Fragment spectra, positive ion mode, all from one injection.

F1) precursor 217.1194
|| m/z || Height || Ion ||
|| 176.093 || 100 || C8H10N5+ loss of C2H3N ||
|| 134.072 || 91 || C7H8N3+ loss of C3H5N3 ||
|| 175.098 || 83 || C9H11N4+ loss of CH2N2 ||
|| 194.018 || 48 ||  ||
|| 161.082 || 46 || C8H9N4+ loss of C2H4N2 ||
|| 135.067 || 45 || C6H7N4+ loss of C4H6N2 ||
|| 217.120 || 45 || precursor ||
|| 200.106 || 44 ||  ||
|| 136.087 || 43 || C7H10N3+ loss of C3H3N3 ||
|| 149.082 || 42 || C7H9N4+ loss of C3H4N2 ||
|| 110.072 || 39 || C5H8N3+ ||
|| 97.076 || 37 || C5H9N2+ ||
|| 137.083 || 36 || C6H9N4+ loss of C4H4N2 ||
|| 178.110 || 34 || C8H12N5+ loss of C2HN ||
Annotation?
Best ion formula, uncertain: C10H13N6+. The call may need more than this one scan. Estimated probability 0.73. It comes off at 537 s.

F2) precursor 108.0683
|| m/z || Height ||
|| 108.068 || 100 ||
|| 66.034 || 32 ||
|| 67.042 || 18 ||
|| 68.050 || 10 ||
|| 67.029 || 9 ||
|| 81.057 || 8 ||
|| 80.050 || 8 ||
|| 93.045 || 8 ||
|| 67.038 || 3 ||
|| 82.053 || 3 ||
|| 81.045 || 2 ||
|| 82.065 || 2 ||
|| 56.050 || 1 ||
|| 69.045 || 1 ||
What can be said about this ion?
Precursor loses HCN to 81.057. Small ions: 93.045 C5H5N2+, 81.045 C4H5N2+, 80.050 C5H6N+, 68.050 C4H6N+, 67.029 C3H3N2+, 66.034 C4H4N+. It comes off at 540 s.

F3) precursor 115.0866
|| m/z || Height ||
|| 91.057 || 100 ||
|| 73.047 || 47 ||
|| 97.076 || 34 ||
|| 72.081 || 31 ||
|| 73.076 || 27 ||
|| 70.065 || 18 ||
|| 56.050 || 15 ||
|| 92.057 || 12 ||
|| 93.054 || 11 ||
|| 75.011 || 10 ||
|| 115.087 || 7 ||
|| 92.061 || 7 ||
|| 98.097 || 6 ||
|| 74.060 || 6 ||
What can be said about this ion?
Best ion formula, uncertain: C5H11N2O+. The call may need more than this one scan. It comes off at 540 s.

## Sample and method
MS platform: Q Exactive
Run type: blank
Project: Nicotine Feeding Response Metabolomics
